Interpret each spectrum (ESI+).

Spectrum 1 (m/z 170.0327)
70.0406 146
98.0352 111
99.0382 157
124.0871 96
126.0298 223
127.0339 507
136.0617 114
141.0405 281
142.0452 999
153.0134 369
Small ions: 98.0352 C3H4N3O+, 70.0406 C2H4N3+. RT 77 s.

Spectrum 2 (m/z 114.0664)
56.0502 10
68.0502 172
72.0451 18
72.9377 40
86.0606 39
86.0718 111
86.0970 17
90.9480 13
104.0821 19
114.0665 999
Best ion formula, uncertain: C4H8N3O+. RT 78 s.

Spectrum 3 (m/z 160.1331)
56.0503 163 C3H6N+
60.0452 154 C2H6NO+
60.0815 148 C3H10N+
74.0607 226 C3H8NO+ (C5H10O lost)
86.0606 436 C4H8NO+ (C4H10O lost)
88.0398 241 C3H6NO2+ (C5H12 lost)
101.0600 187 C5H9O2+ (C3H9N lost)
114.0551 350
132.0655 999
160.1330 522 precursor
The ion is C8H18NO2+. (p = 0.97). RT 78 s.

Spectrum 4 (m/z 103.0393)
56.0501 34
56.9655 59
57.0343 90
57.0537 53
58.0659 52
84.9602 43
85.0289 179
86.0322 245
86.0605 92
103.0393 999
Best ion formula, uncertain: C4H7O3+. RT 78 s.

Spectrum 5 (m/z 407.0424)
119.0190 49
145.0345 134
163.0447 44
185.0657 47 C5H13O7+
195.0496 32
213.0596 44
215.0159 999 C6H8NaO7+
301.0401 40 C8H13O12+
371.0081 33
389.0193 60
Likely Citric acid, O=C(O)CC(O)(CC(=O)O)C(=O)O (C6H8O7, [2M+Na]+). Another ion of the same compound would help confirm this. (p = 0.83). RT 79 s.

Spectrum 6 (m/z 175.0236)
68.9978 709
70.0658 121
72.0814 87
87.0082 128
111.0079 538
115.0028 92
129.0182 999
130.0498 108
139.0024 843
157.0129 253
Neutral losses: H2O to 157.0129, 2 H2O to 139.0024, CH2O2 to 129.0182, CH2O2 + H2O to 111.0079. Small ions: 115.0028 C4H3O4+, 111.0079 C5H3O3+, 87.0082 C3H3O3+. RT 79 s.

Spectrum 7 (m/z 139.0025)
55.0186 65 C3H3O+ (C3O3 lost)
68.9978 999 C3HO2+ (C3H2O2 lost)
111.0079 597 C5H3O3+ (CO lost)
121.0397 121
129.0180 30
139.0024 59 precursor
Best ion formula, uncertain: C6H3O4+. Possibly formed in the source. (p = 0.74). RT 79 s.

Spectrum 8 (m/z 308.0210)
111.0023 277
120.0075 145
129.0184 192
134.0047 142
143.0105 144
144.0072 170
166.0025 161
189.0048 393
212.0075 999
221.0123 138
Small ions: 129.0184 C5H5O4+. RT 80 s.

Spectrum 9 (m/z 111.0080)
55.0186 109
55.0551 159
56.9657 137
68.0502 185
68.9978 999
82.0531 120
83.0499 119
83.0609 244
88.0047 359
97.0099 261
Best ion formula, uncertain: C5H3O3+. Possibly formed in the source. RT 80 s.

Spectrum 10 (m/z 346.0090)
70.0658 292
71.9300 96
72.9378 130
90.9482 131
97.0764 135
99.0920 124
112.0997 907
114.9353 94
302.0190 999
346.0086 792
Probably not a sample metabolite as such: iron adduct ion, FeC10H14N2O8+. (p = 0.67). RT 81 s.

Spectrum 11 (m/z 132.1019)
61.0114 75
72.0450 296 C3H6NO+ (C3H8O lost)
84.0449 448 C4H6NO+ (C2H8O lost)
85.0482 71
86.0488 190
86.0604 122 C4H8NO+ (C2H6O lost)
86.0969 802 C5H12N+ (CH2O2 lost)
87.0267 120
90.0554 999 C3H8NO2+ (C3H6 lost)
114.0551 275
Tentatively Leucine, CC(C)CC(N)C(=O)O or a related isomer (C6H13NO2, [M+H]+). Likely class: Carboxylic acids and derivatives. (p = 0.61). RT 82 s.
Chance of each structure for C6H13NO2 [M+H]+: Leucine, CC(C)CC(N)C(=O)O 61% | Isoleucine, CCC(C)C(N)C(=O)O 5% | not listed 34%

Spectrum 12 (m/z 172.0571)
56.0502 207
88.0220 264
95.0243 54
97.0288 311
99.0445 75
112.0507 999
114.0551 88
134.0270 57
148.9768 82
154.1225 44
Small ions: 99.0445 C5H7O2+, 97.0288 C5H5O2+. RT 83 s.

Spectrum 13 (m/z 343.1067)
93.0369 28
112.0507 999 C4H6N3O+
167.0558 34
168.0477 35
186.0583 31
190.0605 52
210.0870 70 C9H12N3O3+
214.0527 129 C7H10N4O2S+•
232.0634 444 C7H12N4O3S+•
343.1068 50 precursor
Ion C13H19N4O5S+, likely [M+H]+ of C13H18N4O5S; structure open. Likely class: Carboxylic acids and derivatives. (p = 0.86). RT 83 s.
Chance of each structure for C13H18N4O5S [M+H]+: Nc1ccn(C2OC(CSCCC(N)C(=O)O)=CC2O)c(=O)n1 44% | not listed 56%

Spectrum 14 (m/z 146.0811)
84.0449 56 C4H6NO+ (C2H6O2 lost)
84.0813 599 C5H10N+ (CH2O3 lost)
91.0546 117
100.0761 34 C5H10NO+ (CH2O2 lost)
103.0544 32
118.0653 35
119.0492 472
128.0706 79 C6H10NO2+ (H2O lost)
130.0499 43 C5H8NO3+ (CH4 lost)
146.0810 999 precursor
Ion C6H12NO3+, likely [M+H]+ of C6H11NO3; structure open. (p = 0.82). RT 85 s.

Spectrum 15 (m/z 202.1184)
70.0658 999 C4H8N+
71.0498 312 C4H7O+
71.0610 907 C3H7N2+
88.0762 240 C4H10NO+
121.0523 194 C7H7NO+•
138.0548 170 C7H8NO2+ (CH8N2O lost)
139.0626 403 C7H9NO2+•
148.0182 109
161.0022 155
202.1188 751 precursor
Tentatively 2-Oxo-5-(3,3-dimethylguanidine-1-yl)pentanoic acid, CN(C)C(N)=NCCCC(=O)C(=O)O or a related isomer (C8H15N3O3, [M+H]+). (p = 0.52). RT 85 s.
Chance of each structure for C8H15N3O3 [M+H]+: 2-Oxo-5-(3,3-dimethylguanidine-1-yl)pentanoic acid, CN(C)C(N)=NCCCC(=O)C(=O)O 43% | 5-(3,3'-dimethylguanidino)-2-oxopentanoate, CN=C(NC)NCCCC(=O)C(=O)O 30% | not listed 27%

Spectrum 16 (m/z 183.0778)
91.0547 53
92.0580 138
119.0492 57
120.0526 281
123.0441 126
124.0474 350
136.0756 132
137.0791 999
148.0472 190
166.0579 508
Small ions: 136.0756 C8H10NO+, 123.0441 C7H7O2+, 91.0547 C7H7+. RT 85 s.

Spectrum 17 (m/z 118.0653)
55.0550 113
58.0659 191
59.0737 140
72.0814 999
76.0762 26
The ion is C8H8N+. RT 86 s.

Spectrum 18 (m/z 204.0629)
60.0815 193
85.0289 999 C4H5O2+
144.1017 32
145.0494 127 C7H8NNaO+•
Best ion formula, uncertain: C9H11NNaO3+. Another ion of the same compound would help confirm this. (p = 0.83). RT 86 s.

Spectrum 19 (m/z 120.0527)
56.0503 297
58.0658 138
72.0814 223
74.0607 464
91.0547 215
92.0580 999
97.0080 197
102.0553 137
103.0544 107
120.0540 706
Best ion formula, uncertain: C8H7O+. What was isolated is the M+1 isotope of that ion. RT 86 s.

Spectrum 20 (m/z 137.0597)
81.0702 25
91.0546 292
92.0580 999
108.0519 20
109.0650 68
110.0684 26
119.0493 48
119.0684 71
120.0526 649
Ion C8H9O2+, likely [M+H]+ of C8H8O2; structure open. Much of the strong signal is not assigned to this ion. RT 86 s.

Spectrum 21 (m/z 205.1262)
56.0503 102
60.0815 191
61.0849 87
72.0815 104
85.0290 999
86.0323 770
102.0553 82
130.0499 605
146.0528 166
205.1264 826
The ion is C9H18NO4+. Likely class: Carboxylic acids and derivatives. What was isolated is the M+1 isotope of that ion. (p = 0.98). RT 88 s.

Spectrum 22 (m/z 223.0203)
74.0065 171 C2H4NS+
76.0222 57 C2H6NS+
119.0491 56
122.0271 999 C3H8NO2S+
123.0441 72
136.0756 217
165.0545 135
177.9990 66 C5H8NO2S2+ (CH3NO lost)
182.0811 102
195.0253 135 C5H11N2O2S2+ (CO lost)
The ion is C6H11N2O3S2+. Likely class: Carboxylic acids and derivatives. (p = 0.94). RT 88 s.
Chance of each structure: Cystine, NC(CSSCC(N)C(=O)O)C(=O)O as [M+H-H2O]+ 30% | 7-amino-6-oxo-1,2,5-dithiazocane-4-carboxylic acid, NC1CSSCC(C(=O)O)NC1=O as [M+H]+ 14% | 3,8-diamino-1,5,6-oxadithionane-2,9-dione, NC1CSSCC(N)C(=O)OC1=O as [M+H]+ 4% | not listed 52%

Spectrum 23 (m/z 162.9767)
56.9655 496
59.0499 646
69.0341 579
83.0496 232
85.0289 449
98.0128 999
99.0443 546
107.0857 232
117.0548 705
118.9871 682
Neutral losses: CO2 to 118.9871. RT 92 s.

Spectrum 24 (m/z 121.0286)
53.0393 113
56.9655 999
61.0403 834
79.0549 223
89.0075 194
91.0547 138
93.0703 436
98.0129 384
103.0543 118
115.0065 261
No annotation. RT 92 s.

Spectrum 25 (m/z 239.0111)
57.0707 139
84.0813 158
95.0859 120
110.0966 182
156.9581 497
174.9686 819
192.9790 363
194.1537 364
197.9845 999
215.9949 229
No confident match or formula. RT 92 s.

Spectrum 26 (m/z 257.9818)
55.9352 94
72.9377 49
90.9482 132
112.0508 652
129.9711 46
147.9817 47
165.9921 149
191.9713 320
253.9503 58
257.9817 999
Reads as inorganic or metal-containing ion. (p = 0.80). RT 93 s.

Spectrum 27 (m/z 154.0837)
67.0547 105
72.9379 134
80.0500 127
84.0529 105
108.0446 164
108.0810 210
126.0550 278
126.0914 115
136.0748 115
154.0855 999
Neutral losses: H2O to 136.0748. Small ions: 108.0446 C6H6NO+, 80.0500 C5H6N+. RT 94 s.

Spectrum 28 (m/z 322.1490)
69.0705 63 C5H9+
84.0449 192 C4H6NO+
86.0969 999 C5H12N+
130.0498 63 C5H8NO3+
132.1018 947 C6H14NO2+
194.0447 118
212.0551 117
240.0494 54
258.0604 88
276.0706 67
Ion C13H24NO8+, likely [M+H]+ of C13H23NO8; structure open. (p = 0.77). RT 95 s.

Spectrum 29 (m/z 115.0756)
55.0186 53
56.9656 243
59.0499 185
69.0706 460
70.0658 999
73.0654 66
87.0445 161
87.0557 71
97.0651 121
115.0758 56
Neutral losses: H2O to 97.0651, C2H4 to 87.0445, CH2O2 to 69.0706. Small ions: 97.0651 C6H9O+, 87.0557 C3H7N2O+, 87.0445 C4H7O2+, 73.0654 C4H9O+, 70.0658 C4H8N+, 69.0706 C5H9+. Often a marker: 70.0658 (proline immonium); isomers are possible. RT 96 s.

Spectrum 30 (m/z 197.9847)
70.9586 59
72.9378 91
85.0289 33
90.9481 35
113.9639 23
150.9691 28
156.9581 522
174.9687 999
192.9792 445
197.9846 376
Reads as inorganic or metal-containing ion. (p = 0.80). RT 97 s.

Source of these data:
Source: Homo sapiens
MS platform: Q Exactive Plus
Study design: Demo dataset from two patients with COVID-19, prepared for a feature-based molecular networking workshop.
This injection: clinical group: COVID-19
Dataset: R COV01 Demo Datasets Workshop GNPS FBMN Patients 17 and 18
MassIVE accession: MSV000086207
